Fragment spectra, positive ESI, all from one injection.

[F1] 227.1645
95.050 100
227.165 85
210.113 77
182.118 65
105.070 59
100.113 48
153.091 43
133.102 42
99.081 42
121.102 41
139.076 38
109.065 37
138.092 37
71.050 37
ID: By mass alone: 139.076 C8H11O2+, 121.102 C9H13+, 109.065 C7H9O+, 99.081 C6H11O+, 95.050 C6H7O+. Formula: undetermined. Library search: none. It comes off at 5.2 min.

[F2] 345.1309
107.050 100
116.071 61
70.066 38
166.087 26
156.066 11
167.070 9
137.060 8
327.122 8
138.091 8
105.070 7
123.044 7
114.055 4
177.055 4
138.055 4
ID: By mass alone: 156.066 C7H10NO3+, 138.091 C8H12NO+, 137.060 C8H9O2+, 123.044 C7H7O2+, 116.071 C5H10NO2+, 107.050 C7H7O+, 105.070 C8H9+. Formula: undetermined. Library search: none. It comes off at 5.2 min.

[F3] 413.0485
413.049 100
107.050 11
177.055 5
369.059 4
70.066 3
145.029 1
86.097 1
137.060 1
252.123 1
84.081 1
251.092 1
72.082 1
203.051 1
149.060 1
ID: Precursor loses CO2 to 369.059. By mass alone: 107.050 C7H7O+, 86.097 C5H12N+, 84.081 C5H10N+. Formula: undetermined. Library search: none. It comes off at 5.3 min.

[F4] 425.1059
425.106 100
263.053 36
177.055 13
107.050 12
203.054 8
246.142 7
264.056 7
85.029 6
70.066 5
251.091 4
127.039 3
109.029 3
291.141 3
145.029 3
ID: Precursor loses C6H10O5 to 263.053. By mass alone: 127.039 C6H7O3+, 109.029 C6H5O2+, 107.050 C7H7O+, 85.029 C4H5O2+. Formula: undetermined. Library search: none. It comes off at 5.3 min.

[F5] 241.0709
107.050 100 C7H7O+
161.060 36 C10H9O2+
136.062 35
133.065 28 C9H9O+
205.050 19 C11H9O4+
195.066 13 C10H11O4+
93.037 11
108.053 9
177.055 8 C10H9O3+
162.063 5
105.071 5 C8H9+
224.092 5
81.034 4 C5H5O+
134.069 3
ID: Likely Eucomic acid, O=C(O)CC(O)(Cc1ccc(O)cc1)C(=O)O or a close isomer (C11H12O6, [M+H]+). It comes off at 5.3 min.
Ranked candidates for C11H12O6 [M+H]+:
Eucomic acid, O=C(O)CC(O)(Cc1ccc(O)cc1)C(=O)O (0.30)
2-hydroxy-2-[2-(4-hydroxyphenyl)ethyl]propanedioic acid, O=C(O)C(O)(CCc1ccc(O)cc1)C(=O)O (0.04)
O=C(O)C(Cc1ccc(O)c(CO)c1)C(=O)O (0.03)
other (0.63)

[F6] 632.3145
632.315 100 C27H46N5O12+ precursor
138.055 79 C7H8NO2+
144.102 34 C7H14NO2+
84.081 29 C5H10N+
147.113 27 C6H15N2O2+
130.087 25 C6H12NO2+
168.066 20 C8H10NO3+
126.055 13 C6H8NO2+
144.066 13 C6H10NO3+
129.103 12 C6H13N2O+
72.082 11 C4H10N+
186.077 11 C8H12NO4+
329.171 8
276.156 7 C11H22N3O5+
ID: C27H46N5O12+; most likely C27H45N5O12 as [M+H]+. No structure assigned. Likely class: Carboxylic acids and derivatives. It comes off at 5.3 min.

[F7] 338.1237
338.124 100 C16H20NO7+ precursor
127.039 45 C6H7O3+
177.055 19 C10H9O3+
182.081 18 C9H12NO3+
164.071 18 C9H10NO2+
91.055 16 C7H7+
321.145 14
274.108 13 C15H16NO4+
88.040 13 C3H6NO2+
98.061 12 C5H8NO+
70.066 12 C4H8N+
189.055 11 C11H9O3+
194.082 11 C10H12NO3+
133.061 10
ID: C16H20NO7+; most likely C16H19NO7 as [M+H]+. No structure assigned. It comes off at 5.3 min.

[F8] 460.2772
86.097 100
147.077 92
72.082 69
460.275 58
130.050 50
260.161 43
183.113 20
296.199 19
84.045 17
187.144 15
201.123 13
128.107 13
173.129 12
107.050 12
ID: By mass alone: 147.077 C5H11N2O3+, 130.050 C5H8NO3+, 128.107 C7H14NO+, 107.050 C7H7O+, 86.097 C5H12N+, 84.045 C4H6NO+, 72.082 C4H10N+. Candidate ion formulas, none certain: C20H38N5O7+, score 0.14. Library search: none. It comes off at 5.3 min.

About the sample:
Sample origin: Cyrtopodium glutiniferum
Acquired on: Q Exactive Plus
Preparation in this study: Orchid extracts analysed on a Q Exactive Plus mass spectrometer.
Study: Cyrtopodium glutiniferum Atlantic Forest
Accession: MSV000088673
